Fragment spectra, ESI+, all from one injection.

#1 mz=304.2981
• 51.023 → 3
• 55.053 → 3
• 56.047 → 5
• 58.064 → 40 <C3H8N+>
• 63.023 → 3
• 65.038 → 54 <C5H5+>
• 66.040 → 5
• 77.041 → 5
• 79.056 → 3
• 81.067 → 3
• 91.054 → 100 <C7H7+>
• 92.057 → 18
• 128.063 → 2
-> Likely Benzododecinium, CCCCCCCCCCCC[N+](C)(C)Cc1ccccc1 or a close isomer (C21H38N, [M]+). Confidence 0.89. Elutes at 157 s.
Candidates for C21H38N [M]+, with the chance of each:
- 0.89 Benzododecinium, CCCCCCCCCCCC[N+](C)(C)Cc1ccccc1
- 0.11 not listed

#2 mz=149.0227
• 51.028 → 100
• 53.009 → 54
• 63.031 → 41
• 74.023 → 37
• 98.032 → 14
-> Tentative composition C8H5O3+. Much of the strong signal is not assigned to this ion. Elutes at 155 s.

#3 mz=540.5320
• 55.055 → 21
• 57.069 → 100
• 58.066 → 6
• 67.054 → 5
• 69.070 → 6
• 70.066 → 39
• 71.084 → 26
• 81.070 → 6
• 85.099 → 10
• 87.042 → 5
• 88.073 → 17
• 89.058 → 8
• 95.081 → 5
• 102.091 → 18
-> Ranked ion formulas (unconfirmed): C34H70NO3+, score 0.72. The first would be C34H69NO3 as [M+H]+. If C34H70NO3+: peaks explained: 102.091 C5H12NO+, 85.099 C6H13+, 81.070 C6H9+, 71.084 C5H11+, 70.066 C4H8N+, 69.070 C5H9+, 67.054 C5H7+, 58.066 C3H8N+, 57.069 C4H9+, 55.055 C4H7+. Elutes at 150 s.

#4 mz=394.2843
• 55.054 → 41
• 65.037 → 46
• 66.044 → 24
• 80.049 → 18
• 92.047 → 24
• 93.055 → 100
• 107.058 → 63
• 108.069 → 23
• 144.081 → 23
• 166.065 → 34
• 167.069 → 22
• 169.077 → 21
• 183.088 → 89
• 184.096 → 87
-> Low-mass fragments fit 144.081 C10H10N+, 55.054 C4H7+. Elutes at 164 s.

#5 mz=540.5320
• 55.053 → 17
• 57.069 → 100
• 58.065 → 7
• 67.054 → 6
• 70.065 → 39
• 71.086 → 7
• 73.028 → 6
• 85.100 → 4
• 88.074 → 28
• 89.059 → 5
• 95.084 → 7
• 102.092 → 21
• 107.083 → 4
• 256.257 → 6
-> Ranked ion formulas (unconfirmed): C34H70NO3+, score 0.81. The first would be C34H69NO3 as [M+H]+. If C34H70NO3+: main product ions: 102.092 C5H12NO+, 95.084 C7H11+, 88.074 C4H10NO+, 73.028 C3H5O2+, 71.086 C5H11+, 70.065 C4H8N+, 67.054 C5H7+, 58.065 C3H8N+, 57.069 C4H9+, 55.053 C4H7+. Elutes at 170 s.

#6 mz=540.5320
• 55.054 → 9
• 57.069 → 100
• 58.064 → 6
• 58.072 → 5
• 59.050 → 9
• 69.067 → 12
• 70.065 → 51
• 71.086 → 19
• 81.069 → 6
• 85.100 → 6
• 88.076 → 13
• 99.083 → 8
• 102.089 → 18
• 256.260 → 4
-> Ranked ion formulas (unconfirmed): C34H70NO3+, score 0.68. The first would be C34H69NO3 as [M+H]+. If C34H70NO3+: peaks explained: 256.260 C16H34NO+, 88.076 C4H10NO+, 85.100 C6H13+, 81.069 C6H9+, 71.086 C5H11+, 70.065 C4H8N+, 59.050 C3H7O+, 58.064 C3H8N+, 57.069 C4H9+, 55.054 C4H7+. Elutes at 163 s.

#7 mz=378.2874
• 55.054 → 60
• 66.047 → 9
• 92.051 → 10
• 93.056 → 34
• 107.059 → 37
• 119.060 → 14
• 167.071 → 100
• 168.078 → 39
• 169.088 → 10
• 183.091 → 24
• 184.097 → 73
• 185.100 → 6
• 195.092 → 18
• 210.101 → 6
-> Low-mass fragments fit 55.054 C4H7+. Elutes at 152 s.

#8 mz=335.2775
• 53.038 → 12 <C4H5+>
• 55.053 → 14 <C4H7+>
• 57.070 → 100 <C4H9+>
• 77.037 → 25 <C6H5+>
• 116.058 → 7
• 132.044 → 7
• 152.055 → 4
• 178.078 → 16
• 217.076 → 11
• 289.095 → 7
-> Tentative composition C18H39O5+. Confidence 0.72. Elutes at 147 s.
Candidates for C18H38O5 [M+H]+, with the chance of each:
- 0.24 2-[2-[2-(2-decoxyethoxy)ethoxy]ethoxy]ethanol, CCCCCCCCCCOCCOCCOCCOCCO
- 0.04 2-[2-[2-[2-(8-methylnonoxy)ethoxy]ethoxy]ethoxy]ethanol, CC(C)CCCCCCCOCCOCCOCCOCCO
- 0.03 2-[2-[2-[2-(3-methylnonoxy)ethoxy]ethoxy]ethoxy]ethanol, CCCCCCC(C)CCOCCOCCOCCOCCO
- 0.69 not listed

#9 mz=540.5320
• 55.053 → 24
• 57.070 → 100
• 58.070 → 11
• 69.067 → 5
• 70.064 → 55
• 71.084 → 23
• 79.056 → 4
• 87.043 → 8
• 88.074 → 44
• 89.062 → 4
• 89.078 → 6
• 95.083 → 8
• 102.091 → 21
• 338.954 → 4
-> Ranked ion formulas (unconfirmed): C34H70NO3+, score 0.78. The first would be C34H69NO3 as [M+H]+. If C34H70NO3+: fragment formulas: 102.091 C5H12NO+, 88.074 C4H10NO+, 87.043 C4H7O2+, 71.084 C5H11+, 70.064 C4H8N+, 57.070 C4H9+, 55.053 C4H7+. Elutes at 169 s.

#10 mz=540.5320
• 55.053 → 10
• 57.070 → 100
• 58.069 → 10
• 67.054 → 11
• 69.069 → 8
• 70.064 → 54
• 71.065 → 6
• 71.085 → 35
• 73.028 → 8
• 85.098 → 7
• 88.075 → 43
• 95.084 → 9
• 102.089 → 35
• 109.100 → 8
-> Ranked ion formulas (unconfirmed): C34H70NO3+, score 0.68. The first would be C34H69NO3 as [M+H]+. If C34H70NO3+: peaks explained: 109.100 C8H13+, 95.084 C7H11+, 88.075 C4H10NO+, 73.028 C3H5O2+, 71.085 C5H11+, 70.064 C4H8N+, 69.069 C5H9+, 67.054 C5H7+, 57.070 C4H9+, 55.053 C4H7+. Elutes at 166 s.

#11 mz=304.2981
• 55.053 → 10 <C4H7+>
• 56.047 → 2
• 57.030 → 3
• 58.064 → 30 <C3H8N+>
• 63.021 → 4
• 65.038 → 43 <C5H5+>
• 66.043 → 3
• 91.053 → 100 <C7H7+>
• 92.055 → 11
• 93.060 → 3
• 95.047 → 3
-> Likely Benzododecinium, CCCCCCCCCCCC[N+](C)(C)Cc1ccccc1 or a close isomer (C21H38N, [M]+). Likely class: Benzene and substituted derivatives. Confidence 0.89. Elutes at 156 s.
Candidates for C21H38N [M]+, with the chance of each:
- 0.89 Benzododecinium, CCCCCCCCCCCC[N+](C)(C)Cc1ccccc1
- 0.11 not listed

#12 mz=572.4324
• 55.020 → 13
• 55.053 → 24 <C4H7+>
• 57.036 → 8
• 57.070 → 100 <C4H9+>
• 58.061 → 11
• 70.065 → 27
• 71.084 → 14 <C5H11+>
• 73.027 → 13 <C3H5O2+>
• 73.066 → 19 <C4H9O+>
• 85.101 → 15 <C6H13+>
• 89.056 → 40
• 90.062 → 11
• 94.064 → 9
• 95.083 → 12
-> Tentative composition C28H62NO10+. Confidence 0.58. Elutes at 143 s.

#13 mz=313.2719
• 55.017 → 6 <C3H3O+>
• 55.053 → 100 <C4H7+>
• 57.033 → 19 <C3H5O+>
• 57.069 → 51 <C4H9+>
• 67.053 → 35 <C5H7+>
• 69.072 → 22
• 71.083 → 5
• 89.038 → 33 <C7H5+>
• 115.055 → 17
• 191.068 → 6
• 204.073 → 17
• 225.105 → 5
• 255.096 → 12
-> Tentative composition C19H37O3+. Possibly formed in the source. Confidence 0.89. Elutes at 169 s.

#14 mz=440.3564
• 55.053 → 48 <C4H7+>
• 57.036 → 16
• 57.070 → 100 <C4H9+>
• 69.068 → 15
• 70.065 → 14
• 71.084 → 28
• 81.071 → 10 <C6H9+>
• 89.058 → 23 <C4H9O2+>
• 95.047 → 14
• 111.044 → 9 <C6H7O2+>
• 121.065 → 11 <C8H9O+>
• 134.046 → 9
• 167.068 → 9 <C9H11O3+>
• 285.110 → 14
-> Ion C22H50NO7+, likely [M+NH4]+ of C22H46O7; structure open. Confidence 0.75. Elutes at 145 s.
Candidates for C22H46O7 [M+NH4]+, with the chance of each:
- 0.38 CCCCCCCCCCOCCOCCOCCOCCOCCOCCO
- 0.62 not listed

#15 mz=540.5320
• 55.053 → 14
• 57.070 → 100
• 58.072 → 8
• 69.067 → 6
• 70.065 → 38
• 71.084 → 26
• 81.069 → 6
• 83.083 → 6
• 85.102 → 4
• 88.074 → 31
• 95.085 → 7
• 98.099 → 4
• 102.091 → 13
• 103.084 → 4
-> Ranked ion formulas (unconfirmed): C34H70NO3+, score 0.83. The first would be C34H69NO3 as [M+H]+. If C34H70NO3+: peaks explained: 102.091 C5H12NO+, 95.085 C7H11+, 88.074 C4H10NO+, 85.102 C6H13+, 81.069 C6H9+, 71.084 C5H11+, 70.065 C4H8N+, 57.070 C4H9+, 55.053 C4H7+. Elutes at 159 s.

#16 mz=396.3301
• 57.069 → 100 <C4H9+>
• 71.081 → 18
• 89.059 → 28 <C4H9O2+>
• 105.074 → 15
• 129.071 → 7
• 141.073 → 7
• 159.075 → 11
• 163.059 → 6 <C6H11O5+>
• 181.084 → 5
• 218.076 → 6
• 260.086 → 6
• 325.202 → 9
• 353.204 → 4
• 380.138 → 6
-> Ion C20H46NO6+, likely [M+NH4]+ of C20H42O6; structure open. This scan alone may not settle the call. Confidence 0.71. Elutes at 146 s.

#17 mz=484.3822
• 55.054 → 9 <C4H7+>
• 56.049 → 12
• 57.069 → 100 <C4H9+>
• 67.053 → 15 <C5H7+>
• 71.084 → 20 <C5H11+>
• 73.065 → 11 <C4H9O+>
• 88.072 → 15
• 89.058 → 21 <C4H9O2+>
• 119.063 → 10
• 147.079 → 8 <C10H11O+>
• 169.071 → 7 <C5H13O6+>
• 209.964 → 8
• 235.083 → 9
• 256.871 → 11
-> Tentative composition C24H54NO8+. Confidence 0.58. Elutes at 145 s.
Candidates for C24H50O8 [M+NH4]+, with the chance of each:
- 0.38 CCCCCCCCCCOCCOCCOCCOCCOCCOCCOCCO
- 0.62 not listed

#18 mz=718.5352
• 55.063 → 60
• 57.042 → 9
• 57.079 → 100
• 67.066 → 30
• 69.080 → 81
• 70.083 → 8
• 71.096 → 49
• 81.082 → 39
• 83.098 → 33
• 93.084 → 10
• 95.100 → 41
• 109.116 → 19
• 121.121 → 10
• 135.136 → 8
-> Composition C39H77NO8P+; not identified further. This scan alone may not settle the call. Much of the strong signal is not assigned to this ion. Elutes at 155 s.

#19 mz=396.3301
• 55.054 → 12 <C4H7+>
• 57.069 → 100 <C4H9+>
• 58.072 → 5
• 65.039 → 11 <C5H5+>
• 77.037 → 7 <C6H5+>
• 79.051 → 11
• 93.069 → 7 <C7H9+>
• 105.068 → 11
• 109.063 → 5 <C7H9O+>
• 119.083 → 6 <C9H11+>
• 167.072 → 4
• 183.088 → 7 <C6H15O6+>
• 221.063 → 4
• 296.101 → 5
-> Tentative composition C20H46NO6+. Confidence 0.68. Elutes at 145 s.
Candidates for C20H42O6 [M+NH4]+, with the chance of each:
- 0.16 2-[2-[2-[2-(2-decoxyethoxy)ethoxy]ethoxy]ethoxy]ethanol, CCCCCCCCCCOCCOCCOCCOCCOCCO
- 0.06 CCCCC(CC)CCCOCCOCCOCCOCCOCCO
- 0.04 CCCCCCC(C)CCOCCOCCOCCOCCOCCO
- 0.74 not listed

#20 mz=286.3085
• 55.053 → 92 <C4H7+>
• 57.069 → 100 <C4H9+>
• 67.052 → 6 <C5H7+>
• 75.023 → 13
• 105.071 → 20
• 117.051 → 7
• 127.050 → 8
• 131.069 → 13
• 153.061 → 30
• 157.084 → 3
• 170.098 → 3
• 174.144 → 12
• 226.793 → 7
• 230.088 → 4
-> Tentative composition C18H40NO+. Confidence 0.79. Elutes at 139 s.

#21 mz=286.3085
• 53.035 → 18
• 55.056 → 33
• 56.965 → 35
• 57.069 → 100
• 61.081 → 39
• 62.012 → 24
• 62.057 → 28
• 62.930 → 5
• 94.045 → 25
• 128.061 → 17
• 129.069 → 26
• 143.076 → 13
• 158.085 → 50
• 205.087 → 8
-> Tentative composition C18H40NO+. This scan alone may not settle the call. Much of the strong signal is not assigned to this ion. Elutes at 140 s.

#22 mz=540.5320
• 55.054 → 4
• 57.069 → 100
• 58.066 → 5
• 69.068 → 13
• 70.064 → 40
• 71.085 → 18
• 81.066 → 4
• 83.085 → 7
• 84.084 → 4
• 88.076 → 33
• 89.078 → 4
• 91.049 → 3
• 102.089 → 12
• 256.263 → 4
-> Ranked ion formulas (unconfirmed): C34H70NO3+, score 0.67. The first would be C34H69NO3 as [M+H]+. If C34H70NO3+: main product ions: 88.076 C4H10NO+, 83.085 C6H11+, 71.085 C5H11+, 70.064 C4H8N+, 58.066 C3H8N+, 57.069 C4H9+, 55.054 C4H7+. Elutes at 157 s.

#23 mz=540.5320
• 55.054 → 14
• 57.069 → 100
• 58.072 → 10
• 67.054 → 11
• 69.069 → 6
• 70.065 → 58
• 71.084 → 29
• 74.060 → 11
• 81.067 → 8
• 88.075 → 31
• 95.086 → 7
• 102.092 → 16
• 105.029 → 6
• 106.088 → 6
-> Ranked ion formulas (unconfirmed): C34H70NO3+, score 0.76. The first would be C34H69NO3 as [M+H]+. If C34H70NO3+: assigned ions: 102.092 C5H12NO+, 95.086 C7H11+, 88.075 C4H10NO+, 74.060 C3H8NO+, 71.084 C5H11+, 70.065 C4H8N+, 69.069 C5H9+, 67.054 C5H7+, 57.069 C4H9+, 55.054 C4H7+. Elutes at 148 s.

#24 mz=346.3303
• 55.055 → 19 <C4H7+>
• 56.046 → 9
• 57.051 → 8
• 57.070 → 31 <C4H9+>
• 58.068 → 10
• 70.064 → 100 <C4H8N+>
• 91.048 → 5
• 102.089 → 7
• 118.064 → 7
• 130.058 → 9
• 158.089 → 7
• 213.059 → 13
• 214.157 → 4
• 308.021 → 12
-> [M+H]+ of C20H43NO3; a weak lead is 2-[2-(2-hydroxyethoxy)ethyl-tetradecylamino]ethanol, CCCCCCCCCCCCCCN(CCO)CCOCCO or something close to it. This scan alone may not settle the call. Confidence 0.50. Elutes at 137 s.

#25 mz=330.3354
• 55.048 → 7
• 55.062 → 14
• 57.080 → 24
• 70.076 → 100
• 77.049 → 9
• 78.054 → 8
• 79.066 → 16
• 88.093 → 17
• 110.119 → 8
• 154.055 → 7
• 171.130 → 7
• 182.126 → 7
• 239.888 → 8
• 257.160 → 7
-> Tentative composition C20H44NO2+. Confidence 0.76. Elutes at 154 s.

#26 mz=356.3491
• 55.054 → 100 <C4H7+>
• 56.059 → 14
• 57.070 → 13 <C4H9+>
• 58.063 → 5
• 59.049 → 12 <C3H7O+>
• 59.065 → 5
• 69.070 → 15 <C5H9+>
• 70.064 → 11 <C4H8N+>
• 91.054 → 5 <C7H7+>
• 110.099 → 6
• 119.084 → 6 <C9H11+>
• 158.093 → 6
• 183.065 → 5
• 229.062 → 6
-> Likely n-oleyldiethanolamine, CCCCCCCCC=CCCCCCCCCN(CCO)CCO or a close isomer (C22H45NO2, [M+H]+). Confidence 0.70. Elutes at 160 s.
Candidates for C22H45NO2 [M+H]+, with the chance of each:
- 0.70 n-oleyldiethanolamine, CCCCCCCCC=CCCCCCCCCN(CCO)CCO
- 0.30 not listed

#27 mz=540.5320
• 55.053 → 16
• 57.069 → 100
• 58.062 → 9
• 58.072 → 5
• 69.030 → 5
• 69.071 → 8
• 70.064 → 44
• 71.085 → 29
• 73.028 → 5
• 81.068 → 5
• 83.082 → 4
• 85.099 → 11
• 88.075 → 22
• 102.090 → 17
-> Ranked ion formulas (unconfirmed): C34H70NO3+, score 0.79. The first would be C34H69NO3 as [M+H]+. If C34H70NO3+: assigned ions: 102.090 C5H12NO+, 88.075 C4H10NO+, 85.099 C6H13+, 73.028 C3H5O2+, 71.085 C5H11+, 70.064 C4H8N+, 57.069 C4H9+, 55.053 C4H7+. Elutes at 171 s.

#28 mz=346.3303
• 55.051 → 25
• 57.070 → 64 <C4H9+>
• 58.063 → 11 <C3H8N+>
• 67.051 → 8
• 68.050 → 9 <C4H6N+>
• 70.065 → 100 <C4H8N+>
• 71.068 → 10
• 74.060 → 14 <C3H8NO+>
• 88.074 → 16
• 112.111 → 10 <C7H14N+>
• 117.056 → 17
• 129.071 → 15
• 144.079 → 9
• 158.097 → 18
-> Ion C20H44NO3+, likely [M+H]+ of C20H43NO3; structure open. Confidence 0.84. Elutes at 138 s.
Candidates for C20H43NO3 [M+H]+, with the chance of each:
- 0.44 2-[2-(2-hydroxyethoxy)ethyl-tetradecylamino]ethanol, CCCCCCCCCCCCCCN(CCO)CCOCCO
- 0.25 2-[2-hydroxyethyl(2-tetradecoxyethyl)amino]ethanol, CCCCCCCCCCCCCCOCCN(CCO)CCO
- 0.31 not listed

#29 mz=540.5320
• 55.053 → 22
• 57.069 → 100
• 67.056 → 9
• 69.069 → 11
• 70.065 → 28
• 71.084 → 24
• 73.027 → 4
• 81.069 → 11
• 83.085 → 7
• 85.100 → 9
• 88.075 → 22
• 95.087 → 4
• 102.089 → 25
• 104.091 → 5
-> Ranked ion formulas (unconfirmed): C34H70NO3+, score 0.78. The first would be C34H69NO3 as [M+H]+. If C34H70NO3+: assigned ions: 102.089 C5H12NO+, 95.087 C7H11+, 88.075 C4H10NO+, 85.100 C6H13+, 83.085 C6H11+, 81.069 C6H9+, 73.027 C3H5O2+, 71.084 C5H11+, 70.065 C4H8N+, 69.069 C5H9+, 57.069 C4H9+, 55.053 C4H7+. Elutes at 173 s.

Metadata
Species: Antarctic bacteria
MS platform: Agilent QTOF
Sample: treatment: lipopolysaccharide (LPS); medium: IMA
Study: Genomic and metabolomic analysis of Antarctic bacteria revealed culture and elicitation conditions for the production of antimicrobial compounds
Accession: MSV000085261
